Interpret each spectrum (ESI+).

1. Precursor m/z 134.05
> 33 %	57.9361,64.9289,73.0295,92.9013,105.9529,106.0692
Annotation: Likely inorganic or metal-containing ion. Observed at 659 s.

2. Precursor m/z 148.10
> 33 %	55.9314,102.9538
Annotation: Likely inorganic or metal-containing ion. A better scan would help confirm this. Observed at 659 s.

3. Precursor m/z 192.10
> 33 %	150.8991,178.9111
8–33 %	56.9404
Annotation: Likely inorganic or metal-containing ion. A better scan would help confirm this. Observed at 659 s.

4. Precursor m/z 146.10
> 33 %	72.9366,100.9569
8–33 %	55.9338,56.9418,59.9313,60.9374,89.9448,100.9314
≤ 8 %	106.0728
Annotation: Likely inorganic or metal-containing ion. Observed at 659 s.

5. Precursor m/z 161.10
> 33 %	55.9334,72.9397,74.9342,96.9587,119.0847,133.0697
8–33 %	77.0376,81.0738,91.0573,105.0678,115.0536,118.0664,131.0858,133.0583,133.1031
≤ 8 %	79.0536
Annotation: Likely inorganic or metal-containing ion. A better scan would help confirm this. Observed at 659 s.

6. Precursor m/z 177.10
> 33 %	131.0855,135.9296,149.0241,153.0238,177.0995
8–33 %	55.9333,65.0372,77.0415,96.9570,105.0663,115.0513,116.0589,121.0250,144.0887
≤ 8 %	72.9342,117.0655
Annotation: Likely inorganic or metal-containing ion. A better scan would help confirm this. Observed at 659 s.

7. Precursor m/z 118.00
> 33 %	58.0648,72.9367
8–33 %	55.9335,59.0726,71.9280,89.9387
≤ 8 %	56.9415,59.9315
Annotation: Likely inorganic or metal-containing ion. Observed at 659 s.

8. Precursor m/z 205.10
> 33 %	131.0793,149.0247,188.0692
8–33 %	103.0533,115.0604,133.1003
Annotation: Likely inorganic or metal-containing ion. A better scan would help confirm this. The spectrum may be mixed. Observed at 659 s.

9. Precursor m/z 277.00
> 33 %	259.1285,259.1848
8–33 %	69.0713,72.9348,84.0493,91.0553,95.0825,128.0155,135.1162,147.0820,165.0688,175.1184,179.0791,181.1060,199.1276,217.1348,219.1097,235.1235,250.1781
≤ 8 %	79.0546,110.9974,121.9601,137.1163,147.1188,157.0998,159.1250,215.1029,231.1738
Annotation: Likely inorganic or metal-containing ion. A better scan would help confirm this. Observed at 660 s.

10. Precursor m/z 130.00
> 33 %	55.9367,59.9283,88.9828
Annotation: Likely inorganic or metal-containing ion. A better scan would help confirm this. Observed at 660 s.

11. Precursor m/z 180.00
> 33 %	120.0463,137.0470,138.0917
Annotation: Likely inorganic or metal-containing ion. A better scan would help confirm this. Observed at 660 s.

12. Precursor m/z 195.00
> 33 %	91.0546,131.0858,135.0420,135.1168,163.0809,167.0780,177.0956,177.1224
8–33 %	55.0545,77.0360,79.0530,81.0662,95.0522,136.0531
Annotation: Unassigned. Observed at 660 s.

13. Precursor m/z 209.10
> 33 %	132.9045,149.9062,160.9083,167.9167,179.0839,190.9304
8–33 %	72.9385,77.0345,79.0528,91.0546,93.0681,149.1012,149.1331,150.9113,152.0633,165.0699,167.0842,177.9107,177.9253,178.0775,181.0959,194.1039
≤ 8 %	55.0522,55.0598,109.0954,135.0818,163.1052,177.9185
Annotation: Likely inorganic or metal-containing ion. A better scan would help confirm this. Observed at 660 s.

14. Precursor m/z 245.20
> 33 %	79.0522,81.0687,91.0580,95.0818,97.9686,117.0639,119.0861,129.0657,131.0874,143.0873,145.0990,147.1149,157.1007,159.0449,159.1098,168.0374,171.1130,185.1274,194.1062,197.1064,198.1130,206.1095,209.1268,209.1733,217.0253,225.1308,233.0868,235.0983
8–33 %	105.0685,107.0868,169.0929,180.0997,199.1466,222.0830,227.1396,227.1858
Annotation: Likely inorganic or metal-containing ion. A better scan would help confirm this. Observed at 660 s.

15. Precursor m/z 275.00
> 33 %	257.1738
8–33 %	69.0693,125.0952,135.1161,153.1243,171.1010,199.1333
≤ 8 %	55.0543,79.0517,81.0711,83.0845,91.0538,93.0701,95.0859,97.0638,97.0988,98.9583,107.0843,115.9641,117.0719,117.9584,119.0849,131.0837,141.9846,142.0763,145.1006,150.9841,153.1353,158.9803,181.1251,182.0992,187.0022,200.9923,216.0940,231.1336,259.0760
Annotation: Low-mass fragments fit 55.0543 C4H7+. Observed at 660 s.

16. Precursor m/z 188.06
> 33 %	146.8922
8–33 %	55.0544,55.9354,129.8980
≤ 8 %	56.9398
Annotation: Likely inorganic or metal-containing ion. A better scan would help confirm this. Observed at 661 s.

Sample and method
Organism: Mus musculus
MS platform: ABI Sciex 5600 TripleTOF
Sample metadata: genotype: Ahr knockout (Ahr-/-); material: serum; treatment: none (chow diet); chromatography: Reversed phase; ACQUITY UPLC BEH C18 (100 x 2.1mm,1.7um)
Data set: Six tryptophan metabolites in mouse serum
